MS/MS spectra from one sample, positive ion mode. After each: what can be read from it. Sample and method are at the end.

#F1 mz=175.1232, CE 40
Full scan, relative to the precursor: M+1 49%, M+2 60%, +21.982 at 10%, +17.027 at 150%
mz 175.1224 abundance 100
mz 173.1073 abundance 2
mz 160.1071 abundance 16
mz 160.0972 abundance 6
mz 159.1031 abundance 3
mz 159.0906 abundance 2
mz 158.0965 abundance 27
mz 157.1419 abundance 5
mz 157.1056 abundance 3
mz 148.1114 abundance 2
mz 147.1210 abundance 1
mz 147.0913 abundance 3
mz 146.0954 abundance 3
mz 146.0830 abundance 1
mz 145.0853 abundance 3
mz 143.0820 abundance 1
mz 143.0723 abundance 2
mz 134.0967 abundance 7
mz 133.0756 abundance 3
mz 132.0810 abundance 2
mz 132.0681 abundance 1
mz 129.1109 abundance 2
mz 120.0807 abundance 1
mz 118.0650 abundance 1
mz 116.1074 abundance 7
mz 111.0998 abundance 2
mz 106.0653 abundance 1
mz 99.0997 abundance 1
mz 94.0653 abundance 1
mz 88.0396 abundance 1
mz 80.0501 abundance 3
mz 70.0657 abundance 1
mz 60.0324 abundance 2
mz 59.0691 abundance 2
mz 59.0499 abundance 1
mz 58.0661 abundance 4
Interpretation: Precursor loses NH3 to 158.0965, C2H4 to 147.0913. Small ions: 132.0810 C9H10N+, 80.0501 C5H6N+. Eluted at 312 s.

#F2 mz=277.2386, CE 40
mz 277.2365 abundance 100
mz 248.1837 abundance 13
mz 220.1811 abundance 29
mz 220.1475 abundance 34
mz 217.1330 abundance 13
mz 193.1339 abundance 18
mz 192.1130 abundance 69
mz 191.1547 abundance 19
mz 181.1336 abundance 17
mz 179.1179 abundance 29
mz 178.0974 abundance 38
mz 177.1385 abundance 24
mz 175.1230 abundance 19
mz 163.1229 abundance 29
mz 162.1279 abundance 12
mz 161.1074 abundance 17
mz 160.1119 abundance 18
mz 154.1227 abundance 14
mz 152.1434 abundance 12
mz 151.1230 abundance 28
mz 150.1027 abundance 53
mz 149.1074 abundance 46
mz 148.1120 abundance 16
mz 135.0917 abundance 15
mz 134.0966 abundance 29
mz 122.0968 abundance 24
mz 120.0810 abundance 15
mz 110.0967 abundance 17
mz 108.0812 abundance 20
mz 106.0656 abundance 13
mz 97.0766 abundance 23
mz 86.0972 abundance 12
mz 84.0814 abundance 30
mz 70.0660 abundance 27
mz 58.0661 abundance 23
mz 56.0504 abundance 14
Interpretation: Small ions: 110.0967 C7H12N+, 108.0812 C7H10N+, 106.0656 C7H8N+, 97.0766 C5H9N2+, 86.0972 C5H12N+, 84.0814 C5H10N+, 70.0660 C4H8N+. Possible markers: 86.0972 (leucine or isoleucine immonium), 84.0814 (lysine or pipecolate immonium), 70.0660 (proline immonium). The spectrum may be mixed. Eluted at 312 s.

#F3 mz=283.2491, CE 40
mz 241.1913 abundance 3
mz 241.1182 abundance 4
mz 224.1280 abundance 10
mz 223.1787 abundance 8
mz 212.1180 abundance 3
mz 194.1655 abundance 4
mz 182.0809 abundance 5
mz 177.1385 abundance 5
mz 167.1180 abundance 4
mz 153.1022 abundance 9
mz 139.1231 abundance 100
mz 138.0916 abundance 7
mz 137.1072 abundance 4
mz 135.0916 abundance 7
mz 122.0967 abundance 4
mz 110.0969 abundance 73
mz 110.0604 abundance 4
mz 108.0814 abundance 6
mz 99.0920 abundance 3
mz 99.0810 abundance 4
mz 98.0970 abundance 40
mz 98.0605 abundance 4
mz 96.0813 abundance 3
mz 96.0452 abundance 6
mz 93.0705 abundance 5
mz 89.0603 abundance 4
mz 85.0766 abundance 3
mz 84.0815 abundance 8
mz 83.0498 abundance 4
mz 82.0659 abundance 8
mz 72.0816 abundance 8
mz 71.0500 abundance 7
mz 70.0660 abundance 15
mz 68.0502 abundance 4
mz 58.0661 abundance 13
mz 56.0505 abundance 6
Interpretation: Small ions: 110.0969 C7H12N+, 108.0814 C7H10N+, 98.0970 C6H12N+, 96.0452 C5H6NO+, 84.0815 C5H10N+, 82.0659 C5H8N+, 72.0816 C4H10N+, 71.0500 C4H7O+, 70.0660 C4H8N+. The spectrum may be mixed. Eluted at 312 s.

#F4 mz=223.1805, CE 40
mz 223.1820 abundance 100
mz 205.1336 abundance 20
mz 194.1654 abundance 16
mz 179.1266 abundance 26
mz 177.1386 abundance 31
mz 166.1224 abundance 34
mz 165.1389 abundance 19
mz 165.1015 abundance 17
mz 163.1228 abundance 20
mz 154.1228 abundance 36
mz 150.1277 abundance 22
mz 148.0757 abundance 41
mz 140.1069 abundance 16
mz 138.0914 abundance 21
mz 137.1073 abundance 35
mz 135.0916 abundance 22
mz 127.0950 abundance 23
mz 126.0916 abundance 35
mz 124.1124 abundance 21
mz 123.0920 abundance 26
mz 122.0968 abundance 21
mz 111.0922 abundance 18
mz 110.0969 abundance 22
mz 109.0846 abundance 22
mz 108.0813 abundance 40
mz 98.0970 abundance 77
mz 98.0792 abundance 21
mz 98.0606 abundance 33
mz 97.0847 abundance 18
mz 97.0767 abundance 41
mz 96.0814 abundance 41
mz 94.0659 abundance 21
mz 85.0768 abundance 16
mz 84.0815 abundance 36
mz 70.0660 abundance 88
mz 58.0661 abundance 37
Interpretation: Ion formula probably C13H23N2O+. This ion alone may not settle the call. The spectrum may be mixed. Eluted at 313 s.
Fragment ions: 223.1820 C13H23N2O+ (precursor) | 177.1386 C11H17N2+ loss of C2H6O | 165.1389 C10H17N2+ loss of C3H6O | 163.1228 C10H15N2+ loss of C3H8O | 154.1228 C9H16NO+ loss of C4H7N | 150.1277 C10H16N+ loss of C3H7NO | 140.1069 C8H14NO+ loss of C5H9N | 138.0914 C8H12NO+ loss of C5H11N | 137.1073 C8H13N2+ loss of C5H10O | 126.0916 C7H12NO+ loss of C6H11N | 124.1124 C8H14N+ loss of C5H9NO | 123.0920 C7H11N2+ | 111.0922 C6H11N2+ | 110.0969 C7H12N+ | 108.0813 C7H10N+ | 98.0970 C6H12N+ | 98.0606 C5H8NO+ | 97.0767 C5H9N2+ | 96.0814 C6H10N+ | 94.0659 C6H8N+ | 85.0768 C4H9N2+ | 84.0815 C5H10N+ | 70.0660 C4H8N+ | 58.0661 C3H8N+

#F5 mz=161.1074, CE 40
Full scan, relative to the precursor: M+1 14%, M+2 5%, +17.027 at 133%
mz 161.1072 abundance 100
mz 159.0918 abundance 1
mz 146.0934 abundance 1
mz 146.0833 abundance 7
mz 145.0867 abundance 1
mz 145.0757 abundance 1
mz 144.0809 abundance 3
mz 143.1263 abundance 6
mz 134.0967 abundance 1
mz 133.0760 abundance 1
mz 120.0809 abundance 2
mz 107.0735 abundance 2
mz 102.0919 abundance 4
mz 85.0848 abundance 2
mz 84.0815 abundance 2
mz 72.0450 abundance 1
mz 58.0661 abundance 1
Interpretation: Ion formula probably C10H13N2+. The call may need more than this one scan. Eluted at 313 s.

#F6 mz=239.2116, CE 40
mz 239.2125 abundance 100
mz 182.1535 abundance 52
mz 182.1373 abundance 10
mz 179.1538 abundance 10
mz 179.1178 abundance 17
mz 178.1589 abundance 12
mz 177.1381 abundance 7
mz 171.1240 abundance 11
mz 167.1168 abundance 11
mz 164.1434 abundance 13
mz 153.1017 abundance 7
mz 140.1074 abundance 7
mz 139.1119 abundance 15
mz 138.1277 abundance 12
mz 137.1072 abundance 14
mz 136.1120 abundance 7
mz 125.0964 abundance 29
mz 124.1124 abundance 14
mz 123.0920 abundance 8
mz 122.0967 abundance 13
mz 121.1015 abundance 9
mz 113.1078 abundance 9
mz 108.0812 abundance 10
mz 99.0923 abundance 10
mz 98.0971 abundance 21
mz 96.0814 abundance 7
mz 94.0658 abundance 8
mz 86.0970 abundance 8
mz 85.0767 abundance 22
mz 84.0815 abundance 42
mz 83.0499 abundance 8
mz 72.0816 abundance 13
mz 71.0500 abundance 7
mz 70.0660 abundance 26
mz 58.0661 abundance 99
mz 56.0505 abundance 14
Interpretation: Ion formula probably C14H27N2O+. The call may need more than this one scan. The spectrum may be mixed. Eluted at 313 s.
Fragment ions: 239.2125 C14H27N2O+ (precursor) | 164.1434 C11H18N+ loss of C3H9NO | 140.1074 C8H14NO+ loss of C6H13N | 139.1119 C9H15O+ | 138.1277 C9H16N+ | 137.1072 C8H13N2+ | 136.1120 C9H14N+ | 125.0964 C8H13O+ | 124.1124 C8H14N+ | 123.0920 C7H11N2+ | 121.1015 C9H13+ | 113.1078 C6H13N2+ | 108.0812 C7H10N+ | 99.0923 C5H11N2+ | 98.0971 C6H12N+ | 96.0814 C6H10N+ | 94.0658 C6H8N+ | 86.0970 C5H12N+ | 85.0767 C4H9N2+ | 84.0815 C5H10N+ | 83.0499 C5H7O+ | 72.0816 C4H10N+ | 71.0500 C4H7O+ | 70.0660 C4H8N+ | 58.0661 C3H8N+ | 56.0505 C3H6N+

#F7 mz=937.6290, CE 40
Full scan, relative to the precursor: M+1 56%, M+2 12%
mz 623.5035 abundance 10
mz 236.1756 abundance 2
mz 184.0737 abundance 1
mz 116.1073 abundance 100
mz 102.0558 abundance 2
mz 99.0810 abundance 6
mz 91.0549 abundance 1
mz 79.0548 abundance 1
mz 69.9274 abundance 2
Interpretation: Small ions: 116.1073 C6H14NO+, 99.0810 C6H11O+. Eluted at 314 s.

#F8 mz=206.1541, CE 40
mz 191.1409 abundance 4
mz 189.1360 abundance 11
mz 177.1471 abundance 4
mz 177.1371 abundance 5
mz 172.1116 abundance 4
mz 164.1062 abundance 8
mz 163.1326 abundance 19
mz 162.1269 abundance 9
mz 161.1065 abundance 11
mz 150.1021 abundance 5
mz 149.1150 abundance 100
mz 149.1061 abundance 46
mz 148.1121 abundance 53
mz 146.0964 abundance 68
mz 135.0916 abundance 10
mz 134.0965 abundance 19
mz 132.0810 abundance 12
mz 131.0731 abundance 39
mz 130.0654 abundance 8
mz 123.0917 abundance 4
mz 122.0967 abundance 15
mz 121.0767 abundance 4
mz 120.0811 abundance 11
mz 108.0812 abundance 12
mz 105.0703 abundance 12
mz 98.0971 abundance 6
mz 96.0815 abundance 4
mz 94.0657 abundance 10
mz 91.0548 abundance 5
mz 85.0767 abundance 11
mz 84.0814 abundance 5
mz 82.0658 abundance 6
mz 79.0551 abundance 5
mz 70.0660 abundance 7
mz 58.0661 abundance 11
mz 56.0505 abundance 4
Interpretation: C13H20NO+; most likely C13H19NO as [M+H]+. No structure assigned. The spectrum may be mixed. Eluted at 314 s.
Structure candidates for C13H19NO [M+H]+, most likely first: CC(=O)CC(C)NCCc1ccccc1: 41% | none of these: 59%
Fragment ions: 148.1121 C10H14N+ loss of C3H6O | 146.0964 C10H12N+ loss of C3H8O | 132.0810 C9H10N+ loss of C4H10O | 131.0731 C9H9N+• | 108.0812 C7H10N+ loss of C6H10O | 105.0703 C8H9+ | 98.0971 C6H12N+ | 96.0815 C6H10N+ | 94.0657 C6H8N+ | 91.0548 C7H7+ | 84.0814 C5H10N+ | 82.0658 C5H8N+ | 79.0551 C6H7+ | 70.0660 C4H8N+ | 58.0661 C3H8N+ | 56.0505 C3H6N+

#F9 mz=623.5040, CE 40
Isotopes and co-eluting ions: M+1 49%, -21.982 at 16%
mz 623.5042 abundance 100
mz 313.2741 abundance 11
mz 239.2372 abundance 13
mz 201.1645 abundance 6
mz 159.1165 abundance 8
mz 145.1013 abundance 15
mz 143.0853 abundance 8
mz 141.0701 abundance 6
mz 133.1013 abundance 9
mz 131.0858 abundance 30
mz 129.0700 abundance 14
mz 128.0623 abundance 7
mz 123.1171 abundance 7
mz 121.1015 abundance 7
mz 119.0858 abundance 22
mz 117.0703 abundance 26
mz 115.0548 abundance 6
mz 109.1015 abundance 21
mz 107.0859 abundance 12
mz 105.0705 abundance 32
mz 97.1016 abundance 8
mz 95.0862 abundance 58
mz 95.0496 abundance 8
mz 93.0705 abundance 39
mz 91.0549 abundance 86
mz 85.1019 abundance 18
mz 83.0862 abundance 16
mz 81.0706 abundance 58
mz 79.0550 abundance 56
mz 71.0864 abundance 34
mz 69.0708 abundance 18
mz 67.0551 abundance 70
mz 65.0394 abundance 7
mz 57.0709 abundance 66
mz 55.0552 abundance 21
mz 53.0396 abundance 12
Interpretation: Ion formula probably C41H67O4+. Eluted at 314 s.
Fragment ions: 623.5042 C41H67O4+ (precursor) | 201.1645 C15H21+ | 145.1013 C11H13+ | 141.0701 C11H9+ | 133.1013 C10H13+ | 131.0858 C10H11+ | 129.0700 C10H9+ | 123.1171 C9H15+ | 121.1015 C9H13+ | 119.0858 C9H11+ | 117.0703 C9H9+ | 115.0548 C9H7+ | 109.1015 C8H13+ | 107.0859 C8H11+ | 105.0705 C8H9+ | 97.1016 C7H13+ | 95.0862 C7H11+ | 95.0496 C6H7O+ | 93.0705 C7H9+ | 91.0549 C7H7+ | 85.1019 C6H13+ | 83.0862 C6H11+ | 81.0706 C6H9+ | 79.0550 C6H7+ | 71.0864 C5H11+ | 69.0708 C5H9+ | 67.0551 C5H7+ | 65.0394 C5H5+ | 57.0709 C4H9+ | 55.0552 C4H7+ | 53.0396 C4H5+

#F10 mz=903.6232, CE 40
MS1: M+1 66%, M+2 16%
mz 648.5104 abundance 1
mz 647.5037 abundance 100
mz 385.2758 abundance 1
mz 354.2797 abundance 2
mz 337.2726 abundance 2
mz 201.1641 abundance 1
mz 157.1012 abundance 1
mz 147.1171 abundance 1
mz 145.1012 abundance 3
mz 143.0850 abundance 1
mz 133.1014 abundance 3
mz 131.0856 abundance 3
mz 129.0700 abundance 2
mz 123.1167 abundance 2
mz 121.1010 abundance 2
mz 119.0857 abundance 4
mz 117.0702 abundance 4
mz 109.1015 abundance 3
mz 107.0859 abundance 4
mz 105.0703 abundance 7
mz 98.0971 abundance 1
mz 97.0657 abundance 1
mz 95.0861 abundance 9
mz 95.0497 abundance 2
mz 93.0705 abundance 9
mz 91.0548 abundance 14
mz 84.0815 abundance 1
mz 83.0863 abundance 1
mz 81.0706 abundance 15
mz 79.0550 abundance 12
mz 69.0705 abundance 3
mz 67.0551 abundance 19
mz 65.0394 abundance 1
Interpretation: Small ions: 105.0703 C8H9+, 95.0861 C7H11+, 93.0705 C7H9+, 91.0548 C7H7+, 81.0706 C6H9+, 79.0550 C6H7+, 67.0551 C5H7+. Eluted at 314 s.

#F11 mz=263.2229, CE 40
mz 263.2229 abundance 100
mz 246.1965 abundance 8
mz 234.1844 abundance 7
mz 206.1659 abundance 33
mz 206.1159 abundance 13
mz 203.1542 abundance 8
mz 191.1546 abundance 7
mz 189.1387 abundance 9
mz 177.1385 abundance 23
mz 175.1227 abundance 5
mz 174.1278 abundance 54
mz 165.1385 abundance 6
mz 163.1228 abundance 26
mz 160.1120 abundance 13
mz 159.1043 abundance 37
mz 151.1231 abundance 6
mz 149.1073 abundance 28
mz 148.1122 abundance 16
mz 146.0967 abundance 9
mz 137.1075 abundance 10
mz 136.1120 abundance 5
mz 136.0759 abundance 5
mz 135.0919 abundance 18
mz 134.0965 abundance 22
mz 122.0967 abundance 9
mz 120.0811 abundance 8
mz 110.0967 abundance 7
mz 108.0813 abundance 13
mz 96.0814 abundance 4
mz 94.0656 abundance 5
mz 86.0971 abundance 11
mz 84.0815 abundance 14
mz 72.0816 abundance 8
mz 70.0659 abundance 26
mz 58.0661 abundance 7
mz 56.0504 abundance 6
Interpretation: Small ions: 146.0967 C10H12N+, 137.1075 C8H13N2+, 110.0967 C7H12N+, 108.0813 C7H10N+, 96.0814 C6H10N+, 94.0656 C6H8N+, 86.0971 C5H12N+, 84.0815 C5H10N+, 72.0816 C4H10N+, 70.0659 C4H8N+. Possible markers: 86.0971 (leucine or isoleucine immonium), 84.0815 (lysine or pipecolate immonium), 70.0659 (proline immonium). The spectrum may be mixed. Eluted at 315 s.

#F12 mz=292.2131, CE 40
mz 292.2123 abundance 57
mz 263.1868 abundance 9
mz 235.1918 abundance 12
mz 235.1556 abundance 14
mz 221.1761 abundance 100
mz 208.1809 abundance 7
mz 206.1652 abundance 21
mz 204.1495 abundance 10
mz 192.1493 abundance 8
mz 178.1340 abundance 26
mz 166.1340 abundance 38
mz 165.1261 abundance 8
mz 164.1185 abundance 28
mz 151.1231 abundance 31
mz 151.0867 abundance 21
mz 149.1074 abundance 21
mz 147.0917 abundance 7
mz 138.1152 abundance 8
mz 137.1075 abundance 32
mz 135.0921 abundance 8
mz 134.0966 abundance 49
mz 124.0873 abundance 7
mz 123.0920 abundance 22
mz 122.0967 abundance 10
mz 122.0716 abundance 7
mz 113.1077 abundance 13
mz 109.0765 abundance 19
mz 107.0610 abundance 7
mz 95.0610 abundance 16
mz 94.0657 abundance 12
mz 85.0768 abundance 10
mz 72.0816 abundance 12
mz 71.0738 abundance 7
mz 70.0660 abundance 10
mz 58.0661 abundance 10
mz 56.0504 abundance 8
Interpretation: Small ions: 137.1075 C8H13N2+, 124.0873 C6H10N3+, 123.0920 C7H11N2+, 122.0716 C6H8N3+, 113.1077 C6H13N2+, 109.0765 C6H9N2+, 107.0610 C6H7N2+, 95.0610 C5H7N2+, 85.0768 C4H9N2+, 72.0816 C4H10N+, 70.0660 C4H8N+. The spectrum may be mixed. Eluted at 315 s.

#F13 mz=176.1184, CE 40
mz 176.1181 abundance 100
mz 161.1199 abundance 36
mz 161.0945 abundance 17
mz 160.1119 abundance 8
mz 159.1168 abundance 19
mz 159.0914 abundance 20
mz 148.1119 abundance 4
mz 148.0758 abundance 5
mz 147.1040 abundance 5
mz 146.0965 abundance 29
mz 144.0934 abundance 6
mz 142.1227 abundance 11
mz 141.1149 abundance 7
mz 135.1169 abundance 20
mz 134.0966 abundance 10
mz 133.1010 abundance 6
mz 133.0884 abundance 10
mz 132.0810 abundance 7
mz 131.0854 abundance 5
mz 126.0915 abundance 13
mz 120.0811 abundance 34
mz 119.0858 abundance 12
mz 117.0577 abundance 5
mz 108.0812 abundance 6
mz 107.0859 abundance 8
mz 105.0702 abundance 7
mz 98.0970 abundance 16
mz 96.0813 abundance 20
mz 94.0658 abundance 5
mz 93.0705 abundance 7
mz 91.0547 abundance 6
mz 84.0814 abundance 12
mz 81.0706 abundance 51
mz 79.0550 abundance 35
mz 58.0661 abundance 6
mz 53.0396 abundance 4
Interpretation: Precursor loses NH3 to 159.0914. Small ions: 132.0810 C9H10N+, 119.0858 C9H11+, 108.0812 C7H10N+, 107.0859 C8H11+, 105.0702 C8H9+, 96.0813 C6H10N+, 94.0658 C6H8N+, 93.0705 C7H9+, 91.0547 C7H7+, 84.0814 C5H10N+, 81.0706 C6H9+, 79.0550 C6H7+. Possible markers: 84.0814 (lysine or pipecolate immonium). The spectrum may be mixed. Eluted at 315 s.

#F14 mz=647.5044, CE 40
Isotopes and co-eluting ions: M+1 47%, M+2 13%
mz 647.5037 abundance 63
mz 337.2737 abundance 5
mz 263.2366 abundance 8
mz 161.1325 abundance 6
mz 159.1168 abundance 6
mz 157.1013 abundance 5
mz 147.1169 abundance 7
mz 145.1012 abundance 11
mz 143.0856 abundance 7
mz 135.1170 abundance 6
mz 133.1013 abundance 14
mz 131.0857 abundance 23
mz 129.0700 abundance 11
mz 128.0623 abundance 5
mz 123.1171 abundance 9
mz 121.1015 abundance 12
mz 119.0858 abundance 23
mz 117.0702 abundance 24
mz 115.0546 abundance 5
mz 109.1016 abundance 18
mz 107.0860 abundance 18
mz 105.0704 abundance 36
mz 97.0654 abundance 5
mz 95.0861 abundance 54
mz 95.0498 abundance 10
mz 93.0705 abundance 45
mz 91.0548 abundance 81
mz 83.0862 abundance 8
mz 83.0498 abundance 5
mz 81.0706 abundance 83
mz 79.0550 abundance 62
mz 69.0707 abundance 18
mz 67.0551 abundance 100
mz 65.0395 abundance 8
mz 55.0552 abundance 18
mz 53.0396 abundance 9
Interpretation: C43H67O4+; most likely C43H68O5 as [M+H-H2O]+. No structure assigned. Eluted at 316 s.
Fragment ions: 647.5037 C43H67O4+ (precursor) | 161.1325 C12H17+ | 159.1168 C12H15+ | 157.1013 C12H13+ | 147.1169 C11H15+ | 145.1012 C11H13+ | 143.0856 C11H11+ | 135.1170 C10H15+ | 133.1013 C10H13+ | 131.0857 C10H11+ | 129.0700 C10H9+ | 123.1171 C9H15+ | 121.1015 C9H13+ | 119.0858 C9H11+ | 117.0702 C9H9+ | 115.0546 C9H7+ | 109.1016 C8H13+ | 107.0860 C8H11+ | 105.0704 C8H9+ | 97.0654 C6H9O+ | 95.0861 C7H11+ | 95.0498 C6H7O+ | 93.0705 C7H9+ | 91.0548 C7H7+ | 83.0862 C6H11+ | 83.0498 C5H7O+ | 81.0706 C6H9+ | 79.0550 C6H7+ | 69.0707 C5H9+ | 67.0551 C5H7+ | 65.0395 C5H5+ | 55.0552 C4H7+ | 53.0396 C4H5+

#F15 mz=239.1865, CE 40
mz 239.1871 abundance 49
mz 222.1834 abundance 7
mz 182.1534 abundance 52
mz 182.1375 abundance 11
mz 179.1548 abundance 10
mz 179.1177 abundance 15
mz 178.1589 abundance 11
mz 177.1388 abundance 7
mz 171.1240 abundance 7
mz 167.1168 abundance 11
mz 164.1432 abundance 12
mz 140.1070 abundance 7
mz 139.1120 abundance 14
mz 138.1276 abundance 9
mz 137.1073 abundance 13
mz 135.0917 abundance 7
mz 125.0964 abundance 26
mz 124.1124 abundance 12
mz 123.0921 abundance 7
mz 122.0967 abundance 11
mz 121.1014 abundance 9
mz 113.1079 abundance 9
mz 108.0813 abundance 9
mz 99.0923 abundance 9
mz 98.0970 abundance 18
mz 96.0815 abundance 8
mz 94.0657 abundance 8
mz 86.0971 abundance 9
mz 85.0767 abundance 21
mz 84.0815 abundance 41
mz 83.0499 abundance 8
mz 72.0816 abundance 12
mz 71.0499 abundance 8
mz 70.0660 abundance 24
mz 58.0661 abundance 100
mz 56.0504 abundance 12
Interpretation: Ion formula probably C12H23N4O+. This ion alone may not settle the call. The spectrum may be mixed. Eluted at 316 s.
Fragment ions: 239.1871 C12H23N4O+ (precursor) | 179.1548 C11H19N2+ loss of CH4N2O | 177.1388 C11H17N2+ loss of CH6N2O | 171.1240 C7H15N4O+ loss of C5H8 | 164.1432 C11H18N+ loss of CH5N3O | 140.1070 C8H14NO+ loss of C4H9N3 | 139.1120 C9H15O+ | 138.1276 C9H16N+ | 137.1073 C8H13N2+ | 125.0964 C8H13O+ | 124.1124 C8H14N+ | 123.0921 C7H11N2+ | 121.1014 C9H13+ | 113.1079 C6H13N2+ | 108.0813 C7H10N+ | 99.0923 C5H11N2+ | 98.0970 C6H12N+ | 96.0815 C6H10N+ | 94.0657 C6H8N+ | 86.0971 C5H12N+ | 85.0767 C4H9N2+ | 84.0815 C5H10N+ | 83.0499 C5H7O+ | 72.0816 C4H10N+ | 71.0499 C4H7O+ | 70.0660 C4H8N+ | 58.0661 C3H8N+ | 56.0504 C3H6N+

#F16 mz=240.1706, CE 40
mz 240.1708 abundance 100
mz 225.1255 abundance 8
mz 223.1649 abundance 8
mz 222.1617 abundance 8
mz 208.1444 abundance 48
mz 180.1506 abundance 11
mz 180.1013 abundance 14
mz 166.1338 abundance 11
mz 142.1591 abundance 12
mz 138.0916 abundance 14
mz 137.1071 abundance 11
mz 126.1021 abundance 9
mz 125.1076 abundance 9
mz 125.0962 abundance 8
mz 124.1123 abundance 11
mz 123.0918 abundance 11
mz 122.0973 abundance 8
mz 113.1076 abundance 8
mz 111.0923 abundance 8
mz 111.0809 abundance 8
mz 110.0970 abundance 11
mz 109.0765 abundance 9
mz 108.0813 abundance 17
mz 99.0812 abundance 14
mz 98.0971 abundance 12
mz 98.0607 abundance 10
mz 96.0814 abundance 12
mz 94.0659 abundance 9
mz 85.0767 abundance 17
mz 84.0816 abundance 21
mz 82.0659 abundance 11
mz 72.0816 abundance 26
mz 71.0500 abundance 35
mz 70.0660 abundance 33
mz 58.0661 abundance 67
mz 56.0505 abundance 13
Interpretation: Ion formula probably C12H22N3O2+. This ion alone may not settle the call. The spectrum may be mixed. Eluted at 317 s.
Fragment ions: 240.1708 C12H22N3O2+ (precursor) | 222.1617 C12H20N3O+ loss of H2O | 180.1506 C10H18N3+ loss of C2H4O2 | 166.1338 C9H16N3+ loss of C3H6O2 | 142.1591 C9H20N+ loss of C3H2N2O2 | 138.0916 C8H12NO+ | 137.1071 C8H13N2+ | 125.1076 C7H13N2+ | 125.0962 C8H13O+ | 124.1123 C8H14N+ | 123.0918 C7H11N2+ | 113.1076 C6H13N2+ | 111.0923 C6H11N2+ | 111.0809 C7H11O+ | 110.0970 C7H12N+ | 109.0765 C6H9N2+ | 108.0813 C7H10N+ | 99.0812 C6H11O+ | 98.0971 C6H12N+ | 98.0607 C5H8NO+ | 96.0814 C6H10N+ | 94.0659 C6H8N+ | 85.0767 C4H9N2+ | 84.0816 C5H10N+ | 82.0659 C5H8N+ | 72.0816 C4H10N+ | 71.0500 C4H7O+ | 70.0660 C4H8N+ | 58.0661 C3H8N+ | 56.0505 C3H6N+

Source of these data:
Source: Mus musculus
Instrument: Thermo Q Exactive Plus Orbitrap
Sample metadata: material: heart; genotype: Fgf21 floxed control (wild type); time: 8 weeks post-surgery; method: positive ion mode, reversed phase C18; treatment: transverse aortic constriction; chromatography: Reversed phase; ACQUITY UPLC CSH C18 (100 x 2.1mm,1.7um)
Data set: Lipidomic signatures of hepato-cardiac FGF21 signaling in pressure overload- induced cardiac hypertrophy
